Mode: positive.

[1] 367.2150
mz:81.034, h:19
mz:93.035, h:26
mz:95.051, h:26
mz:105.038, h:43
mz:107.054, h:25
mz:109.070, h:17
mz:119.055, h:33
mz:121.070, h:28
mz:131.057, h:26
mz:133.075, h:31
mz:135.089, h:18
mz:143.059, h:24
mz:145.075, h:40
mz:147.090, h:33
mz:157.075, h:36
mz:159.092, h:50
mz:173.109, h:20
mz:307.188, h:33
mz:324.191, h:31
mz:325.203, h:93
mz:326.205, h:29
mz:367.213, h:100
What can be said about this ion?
Losses from the precursor: C2H2O to 325.203. By mass alone: 81.034 C5H5O+. RT 6.4 min.

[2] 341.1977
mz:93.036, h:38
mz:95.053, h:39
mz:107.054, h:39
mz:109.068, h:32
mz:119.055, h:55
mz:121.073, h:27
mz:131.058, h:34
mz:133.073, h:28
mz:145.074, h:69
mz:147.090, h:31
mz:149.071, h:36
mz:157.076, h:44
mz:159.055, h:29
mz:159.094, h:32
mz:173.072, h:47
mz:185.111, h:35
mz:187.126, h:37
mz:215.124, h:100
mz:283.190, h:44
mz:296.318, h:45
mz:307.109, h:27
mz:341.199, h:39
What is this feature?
By mass alone: 157.076 C10H9N2+. RT 6.5 min.

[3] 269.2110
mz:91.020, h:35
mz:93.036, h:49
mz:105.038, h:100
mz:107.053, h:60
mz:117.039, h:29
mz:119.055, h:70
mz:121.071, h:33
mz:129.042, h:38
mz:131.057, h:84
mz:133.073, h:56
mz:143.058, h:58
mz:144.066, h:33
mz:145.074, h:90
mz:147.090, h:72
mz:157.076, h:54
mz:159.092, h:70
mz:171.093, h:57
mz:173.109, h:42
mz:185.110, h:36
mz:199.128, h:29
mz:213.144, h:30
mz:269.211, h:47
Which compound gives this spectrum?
Not annotated. RT 6.6 min.

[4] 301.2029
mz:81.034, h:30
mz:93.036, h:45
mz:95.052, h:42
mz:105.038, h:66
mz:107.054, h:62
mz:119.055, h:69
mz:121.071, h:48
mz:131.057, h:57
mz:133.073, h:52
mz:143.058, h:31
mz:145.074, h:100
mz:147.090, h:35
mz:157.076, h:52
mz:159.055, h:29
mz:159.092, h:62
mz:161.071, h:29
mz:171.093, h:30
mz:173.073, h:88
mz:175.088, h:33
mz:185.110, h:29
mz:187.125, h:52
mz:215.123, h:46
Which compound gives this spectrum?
By mass alone: 157.076 C10H9N2+, 81.034 C5H5O+. RT 6.4 min.

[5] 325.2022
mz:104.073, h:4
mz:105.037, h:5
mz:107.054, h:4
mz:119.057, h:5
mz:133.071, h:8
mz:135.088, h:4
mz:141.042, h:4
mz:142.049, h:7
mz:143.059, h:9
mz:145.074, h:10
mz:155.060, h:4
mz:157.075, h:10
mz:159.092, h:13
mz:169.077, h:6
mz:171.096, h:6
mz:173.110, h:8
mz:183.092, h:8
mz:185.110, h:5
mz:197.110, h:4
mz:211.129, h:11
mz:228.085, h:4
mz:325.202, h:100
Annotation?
By mass alone: 169.077 C11H9N2+, 157.075 C10H9N2+. RT 6.4 min.

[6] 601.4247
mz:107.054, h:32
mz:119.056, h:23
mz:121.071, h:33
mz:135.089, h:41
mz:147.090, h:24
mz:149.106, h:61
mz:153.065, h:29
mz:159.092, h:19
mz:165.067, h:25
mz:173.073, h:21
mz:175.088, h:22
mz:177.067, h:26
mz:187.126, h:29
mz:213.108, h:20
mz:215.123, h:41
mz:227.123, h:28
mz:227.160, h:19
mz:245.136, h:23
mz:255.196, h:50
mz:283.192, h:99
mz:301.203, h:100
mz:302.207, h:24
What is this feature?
Unknown. RT 6.5 min.

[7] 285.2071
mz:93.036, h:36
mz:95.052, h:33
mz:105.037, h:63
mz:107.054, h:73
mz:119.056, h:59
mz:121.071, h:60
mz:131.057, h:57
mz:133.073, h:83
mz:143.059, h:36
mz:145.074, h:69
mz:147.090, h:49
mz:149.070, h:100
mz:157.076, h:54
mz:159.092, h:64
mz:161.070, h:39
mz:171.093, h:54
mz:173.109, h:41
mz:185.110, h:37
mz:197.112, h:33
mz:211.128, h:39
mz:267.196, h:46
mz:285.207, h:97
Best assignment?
Losses from the precursor: H2O to 267.196. By mass alone: 157.076 C10H9N2+. RT 6.4 min.

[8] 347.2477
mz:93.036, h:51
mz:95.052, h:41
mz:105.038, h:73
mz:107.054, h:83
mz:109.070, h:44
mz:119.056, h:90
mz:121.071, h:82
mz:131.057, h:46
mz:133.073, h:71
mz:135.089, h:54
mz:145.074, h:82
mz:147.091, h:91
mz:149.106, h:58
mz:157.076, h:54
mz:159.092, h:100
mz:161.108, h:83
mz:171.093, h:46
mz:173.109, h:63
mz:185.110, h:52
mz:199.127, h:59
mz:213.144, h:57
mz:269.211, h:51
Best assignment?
By mass alone: 161.108 C10H13N2+, 157.076 C10H9N2+. RT 6.6 min.

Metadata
Source: Sarcophyton glaucum
Acquired on: maXis
Genotype: clade D
Extract: dichloromethane-methanol (1:1)
Material: soft coral tissue, dried
Latitude and longitude as deposited: 7.21 N, 134.38 E
Method: C18 reverse phase, ESI positive, maXis
Study: Sarcophyton coral samples from Palau
Keywords: coral
